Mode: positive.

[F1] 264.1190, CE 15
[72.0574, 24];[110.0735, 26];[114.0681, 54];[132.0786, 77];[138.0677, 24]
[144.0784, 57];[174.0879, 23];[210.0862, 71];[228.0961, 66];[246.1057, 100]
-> Mass differences fit C5H8O4 to 132.0786. Eluted at 1.3 min.

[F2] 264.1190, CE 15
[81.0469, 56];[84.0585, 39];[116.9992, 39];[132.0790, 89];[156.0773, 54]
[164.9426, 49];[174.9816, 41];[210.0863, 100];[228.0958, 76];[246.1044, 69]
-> Tentative composition C9H18N3O6+. This spectrum alone may not be enough to confirm it. Eluted at 3.6 min.

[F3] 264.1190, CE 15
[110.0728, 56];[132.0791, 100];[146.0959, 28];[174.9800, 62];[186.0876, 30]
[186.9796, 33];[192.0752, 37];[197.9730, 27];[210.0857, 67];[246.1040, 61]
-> Mass differences fit C5H8O4 to 132.0791. Eluted at 4.2 min.

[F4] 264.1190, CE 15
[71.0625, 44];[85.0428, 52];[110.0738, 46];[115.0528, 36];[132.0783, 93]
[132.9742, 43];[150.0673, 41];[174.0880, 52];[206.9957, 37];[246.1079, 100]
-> Mass differences fit C5H8O4 to 132.0783. Eluted at 5.0 min.

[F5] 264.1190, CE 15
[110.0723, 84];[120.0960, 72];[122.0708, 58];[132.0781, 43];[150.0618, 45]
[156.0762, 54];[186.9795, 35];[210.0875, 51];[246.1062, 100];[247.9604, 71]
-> Mass differences fit 3 H2O to 210.0875, C5H8O4 to 132.0781. Eluted at 6.5 min.

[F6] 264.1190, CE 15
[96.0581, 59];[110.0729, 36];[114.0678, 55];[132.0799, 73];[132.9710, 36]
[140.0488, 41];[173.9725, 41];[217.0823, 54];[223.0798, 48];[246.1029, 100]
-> Not annotated. Eluted at 7.2 min.

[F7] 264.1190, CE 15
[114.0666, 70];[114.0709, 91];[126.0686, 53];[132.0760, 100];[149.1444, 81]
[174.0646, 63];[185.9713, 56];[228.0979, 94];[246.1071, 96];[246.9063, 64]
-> Mass differences fit 2 H2O to 228.0979. Eluted at 7.7 min.

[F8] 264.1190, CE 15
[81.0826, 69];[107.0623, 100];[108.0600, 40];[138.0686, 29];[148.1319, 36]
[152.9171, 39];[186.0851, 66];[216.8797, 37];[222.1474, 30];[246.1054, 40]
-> Unassigned. Eluted at 10.4 min.

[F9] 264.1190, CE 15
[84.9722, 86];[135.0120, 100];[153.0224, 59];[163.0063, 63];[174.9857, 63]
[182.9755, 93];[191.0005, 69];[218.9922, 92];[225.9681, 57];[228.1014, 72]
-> Likely inorganic or metal-containing ion. This scan alone may not settle the call. Eluted at 14.5 min.

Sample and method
Acquired on: Waters SYNAPT G2-S
